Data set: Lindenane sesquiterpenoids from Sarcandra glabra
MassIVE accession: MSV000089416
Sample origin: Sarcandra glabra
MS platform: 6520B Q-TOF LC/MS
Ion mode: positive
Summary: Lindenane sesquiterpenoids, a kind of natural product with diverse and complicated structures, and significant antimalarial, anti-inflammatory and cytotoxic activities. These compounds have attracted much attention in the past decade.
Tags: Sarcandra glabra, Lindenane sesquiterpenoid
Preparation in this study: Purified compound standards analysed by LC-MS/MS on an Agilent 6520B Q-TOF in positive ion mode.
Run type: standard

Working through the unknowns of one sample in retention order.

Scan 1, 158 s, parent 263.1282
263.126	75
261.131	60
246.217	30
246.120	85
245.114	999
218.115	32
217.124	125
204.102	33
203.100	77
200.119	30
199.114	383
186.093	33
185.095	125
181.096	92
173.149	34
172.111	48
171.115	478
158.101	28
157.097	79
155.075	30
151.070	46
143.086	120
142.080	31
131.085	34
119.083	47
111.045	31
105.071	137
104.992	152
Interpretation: The ion is C15H19O4+. This scan alone may not settle the call.

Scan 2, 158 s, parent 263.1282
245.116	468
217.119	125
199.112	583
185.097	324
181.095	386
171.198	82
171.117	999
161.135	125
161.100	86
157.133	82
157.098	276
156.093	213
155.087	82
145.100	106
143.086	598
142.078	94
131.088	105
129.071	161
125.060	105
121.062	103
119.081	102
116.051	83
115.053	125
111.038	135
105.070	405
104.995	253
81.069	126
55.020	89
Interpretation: Ion C15H19O4+, likely [M+H]+ of C15H18O4; structure open. Estimated probability 0.86.
Fragment ions: 81.069 C6H9+; 105.070 C8H9+; 125.060 C7H9O2+; 129.071 C10H9+; 143.086 C11H11+; 155.087 C12H11+; 156.093 C12H12+•; 171.117 C13H15+ (loss of C2H4O4); 185.097 C13H13O+ (loss of C2H6O3); 199.112 C14H15O+ (loss of CH2O2 + H2O); 245.116 C15H17O3+ (loss of H2O)

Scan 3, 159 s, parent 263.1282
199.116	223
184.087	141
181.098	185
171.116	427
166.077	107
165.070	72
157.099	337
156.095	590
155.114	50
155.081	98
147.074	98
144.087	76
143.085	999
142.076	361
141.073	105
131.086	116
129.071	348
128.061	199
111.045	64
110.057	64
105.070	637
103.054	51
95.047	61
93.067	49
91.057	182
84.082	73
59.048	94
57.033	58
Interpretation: Ion formula probably C15H19O4+. This ion alone may not settle the call. Estimated probability 0.84.
Fragment ions: 57.033 C3H5O+; 103.054 C8H7+; 105.070 C8H9+; 111.045 C6H7O2+; 128.061 C10H8+•; 129.071 C10H9+; 131.086 C10H11+; 143.085 C11H11+; 165.070 C13H9+ (loss of C2H10O4); 166.077 C13H10+•; 171.116 C13H15+ (loss of C2H4O4)

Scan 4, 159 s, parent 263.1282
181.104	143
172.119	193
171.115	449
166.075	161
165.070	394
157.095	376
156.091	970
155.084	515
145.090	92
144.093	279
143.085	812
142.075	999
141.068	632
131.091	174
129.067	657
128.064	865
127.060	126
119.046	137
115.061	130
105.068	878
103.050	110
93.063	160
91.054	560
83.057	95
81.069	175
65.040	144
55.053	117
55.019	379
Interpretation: Ion formula probably C15H19O4+. This ion alone may not settle the call. Much of the strong signal is not assigned to this ion.

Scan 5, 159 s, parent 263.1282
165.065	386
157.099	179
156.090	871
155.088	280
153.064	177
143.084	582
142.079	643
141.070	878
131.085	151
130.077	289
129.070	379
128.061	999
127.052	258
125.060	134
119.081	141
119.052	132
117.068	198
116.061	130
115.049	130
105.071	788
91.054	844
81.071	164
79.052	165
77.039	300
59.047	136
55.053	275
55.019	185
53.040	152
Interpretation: Ion C15H19O4+, likely [M+H]+ of C15H18O4; structure open. This scan alone may not settle the call. Estimated probability 0.90.
Fragment ions: 55.053 C4H7+; 77.039 C6H5+; 81.071 C6H9+; 91.054 C7H7+; 116.061 C9H8+•; 125.060 C7H9O2+; 128.061 C10H8+•; 129.070 C10H9+; 130.077 C10H10+•; 131.085 C10H11+; 141.070 C11H9+; 142.079 C11H10+•

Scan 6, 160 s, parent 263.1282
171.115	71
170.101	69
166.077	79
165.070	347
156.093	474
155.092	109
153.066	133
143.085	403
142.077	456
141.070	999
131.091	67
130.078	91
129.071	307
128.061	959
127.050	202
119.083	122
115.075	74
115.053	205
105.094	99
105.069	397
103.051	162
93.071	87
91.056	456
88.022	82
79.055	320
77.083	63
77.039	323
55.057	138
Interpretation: Ion C15H19O4+, likely [M+H]+ of C15H18O4; structure open. Likely class: Prenol lipids. This scan alone may not settle the call. Estimated probability 0.88.
Fragment ions: 77.039 C6H5+; 79.055 C6H7+; 93.071 C7H9+; 105.069 C8H9+; 115.053 C9H7+; 115.075 C6H11O2+; 128.061 C10H8+•; 129.071 C10H9+; 141.070 C11H9+; 142.077 C11H10+•; 143.085 C11H11+; 156.093 C12H12+•; 165.070 C13H9+ (loss of C2H10O4)

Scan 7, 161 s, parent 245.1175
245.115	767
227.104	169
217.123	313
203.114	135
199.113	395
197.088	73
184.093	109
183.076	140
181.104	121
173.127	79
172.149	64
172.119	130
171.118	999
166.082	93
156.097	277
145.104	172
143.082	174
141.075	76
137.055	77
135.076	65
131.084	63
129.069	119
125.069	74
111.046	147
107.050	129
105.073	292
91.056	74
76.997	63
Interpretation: The ion is C15H17O3+.

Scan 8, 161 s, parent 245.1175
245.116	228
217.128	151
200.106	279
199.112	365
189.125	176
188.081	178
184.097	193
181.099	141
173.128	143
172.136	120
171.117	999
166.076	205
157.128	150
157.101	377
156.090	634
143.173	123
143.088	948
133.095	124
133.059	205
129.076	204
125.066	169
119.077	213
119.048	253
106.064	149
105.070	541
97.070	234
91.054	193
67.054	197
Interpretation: The ion is C15H17O3+. Much of the strong signal is not assigned to this ion.

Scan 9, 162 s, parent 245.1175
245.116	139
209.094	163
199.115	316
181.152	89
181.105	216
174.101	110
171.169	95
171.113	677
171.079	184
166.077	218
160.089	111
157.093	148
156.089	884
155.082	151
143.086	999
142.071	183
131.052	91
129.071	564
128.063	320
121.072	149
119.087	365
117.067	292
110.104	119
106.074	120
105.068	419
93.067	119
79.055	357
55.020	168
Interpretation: The ion is C15H17O3+. Much of the strong signal is not assigned to this ion.

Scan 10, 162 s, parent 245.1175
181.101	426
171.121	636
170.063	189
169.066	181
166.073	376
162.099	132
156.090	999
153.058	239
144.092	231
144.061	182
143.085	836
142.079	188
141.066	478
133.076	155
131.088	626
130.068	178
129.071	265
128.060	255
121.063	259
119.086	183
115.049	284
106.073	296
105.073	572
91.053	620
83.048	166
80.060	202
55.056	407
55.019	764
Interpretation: The ion is C15H17O3+. Much of the strong signal is not assigned to this ion.

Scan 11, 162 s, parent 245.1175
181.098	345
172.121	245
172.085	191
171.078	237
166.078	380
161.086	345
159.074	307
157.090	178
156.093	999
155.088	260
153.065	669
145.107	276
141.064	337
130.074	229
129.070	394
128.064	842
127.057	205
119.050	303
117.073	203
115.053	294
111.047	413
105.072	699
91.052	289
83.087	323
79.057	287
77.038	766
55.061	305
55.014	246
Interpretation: The ion is C15H17O3+. Much of the strong signal is not assigned to this ion.

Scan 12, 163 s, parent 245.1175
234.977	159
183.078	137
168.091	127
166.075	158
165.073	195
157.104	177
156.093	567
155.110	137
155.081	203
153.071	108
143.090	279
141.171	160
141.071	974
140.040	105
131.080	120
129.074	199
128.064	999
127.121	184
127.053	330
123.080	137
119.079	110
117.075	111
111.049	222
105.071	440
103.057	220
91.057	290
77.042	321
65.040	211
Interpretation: The ion is C15H17O3+. Much of the strong signal is not assigned to this ion.

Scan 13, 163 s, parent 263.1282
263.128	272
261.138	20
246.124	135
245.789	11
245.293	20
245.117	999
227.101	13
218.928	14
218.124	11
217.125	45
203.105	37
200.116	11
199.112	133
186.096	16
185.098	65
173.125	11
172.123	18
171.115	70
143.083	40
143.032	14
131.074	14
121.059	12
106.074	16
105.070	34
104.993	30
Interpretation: Ion C15H19O4+, likely [M+H]+ of C15H18O4; structure open. This scan alone may not settle the call. Estimated probability 0.90.
Fragment ions: 199.112 C14H15O+ (loss of CH2O2 + H2O); 245.117 C15H17O3+ (loss of H2O); 246.124 C15H18O3+•; 263.128 C15H19O4+ precursor

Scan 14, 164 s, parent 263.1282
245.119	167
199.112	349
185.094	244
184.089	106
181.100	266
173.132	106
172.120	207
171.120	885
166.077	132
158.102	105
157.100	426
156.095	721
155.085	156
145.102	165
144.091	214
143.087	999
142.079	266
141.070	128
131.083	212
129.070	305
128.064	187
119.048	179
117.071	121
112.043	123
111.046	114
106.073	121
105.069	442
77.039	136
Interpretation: Ion C15H19O4+, likely [M+H]+ of C15H18O4; structure open.

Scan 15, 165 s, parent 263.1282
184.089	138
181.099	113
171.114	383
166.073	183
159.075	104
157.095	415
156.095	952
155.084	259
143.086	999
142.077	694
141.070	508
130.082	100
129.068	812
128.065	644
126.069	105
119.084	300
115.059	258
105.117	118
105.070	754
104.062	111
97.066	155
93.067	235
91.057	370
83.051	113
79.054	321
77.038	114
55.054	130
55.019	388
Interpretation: The ion is C15H19O4+. This scan alone may not settle the call. Much of the strong signal is not assigned to this ion.

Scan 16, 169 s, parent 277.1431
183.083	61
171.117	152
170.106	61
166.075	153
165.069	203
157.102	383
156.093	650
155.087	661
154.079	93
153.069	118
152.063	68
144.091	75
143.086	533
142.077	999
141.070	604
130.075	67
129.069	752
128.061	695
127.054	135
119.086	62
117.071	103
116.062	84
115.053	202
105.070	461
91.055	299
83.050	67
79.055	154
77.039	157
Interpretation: Ion C16H21O4+, likely [M+H]+ of C16H20O4; structure open. Estimated probability 0.85.
Fragment ions: 77.039 C6H5+; 79.055 C6H7+; 83.050 C5H7O+; 91.055 C7H7+; 105.070 C8H9+; 115.053 C9H7+; 117.071 C9H9+; 119.086 C9H11+; 127.054 C10H7+; 128.061 C10H8+•; 141.070 C11H9+; 142.077 C11H10+•; 143.086 C11H11+; 156.093 C12H12+•; 157.102 C12H13+; 165.069 C13H9+; 171.117 C13H15+

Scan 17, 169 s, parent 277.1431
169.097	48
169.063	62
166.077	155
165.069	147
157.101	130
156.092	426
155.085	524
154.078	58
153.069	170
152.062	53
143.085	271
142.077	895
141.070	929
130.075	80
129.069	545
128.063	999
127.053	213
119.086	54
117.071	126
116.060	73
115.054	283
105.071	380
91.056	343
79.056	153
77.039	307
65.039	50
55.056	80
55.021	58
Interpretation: Ion C16H21O4+, likely [M+H]+ of C16H20O4; structure open. Estimated probability 0.84.
Fragment ions: 65.039 C5H5+; 77.039 C6H5+; 105.071 C8H9+; 115.054 C9H7+; 117.071 C9H9+; 119.086 C9H11+; 127.053 C10H7+; 128.063 C10H8+•; 129.069 C10H9+; 141.070 C11H9+; 142.077 C11H10+•; 143.085 C11H11+; 155.085 C12H11+; 156.092 C12H12+•; 157.101 C12H13+; 165.069 C13H9+; 166.077 C13H10+•

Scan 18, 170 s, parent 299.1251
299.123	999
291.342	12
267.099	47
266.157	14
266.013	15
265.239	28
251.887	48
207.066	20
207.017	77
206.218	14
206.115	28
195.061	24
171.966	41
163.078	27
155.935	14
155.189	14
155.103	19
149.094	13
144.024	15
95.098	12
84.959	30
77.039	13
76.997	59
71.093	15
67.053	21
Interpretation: The ion is C16H20NaO4+. This ion alone may not settle the call.

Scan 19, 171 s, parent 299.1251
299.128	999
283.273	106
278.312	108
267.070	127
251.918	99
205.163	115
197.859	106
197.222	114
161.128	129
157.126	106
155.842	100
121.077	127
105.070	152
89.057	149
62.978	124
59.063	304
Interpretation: The ion is C16H20NaO4+. This ion alone may not settle the call.
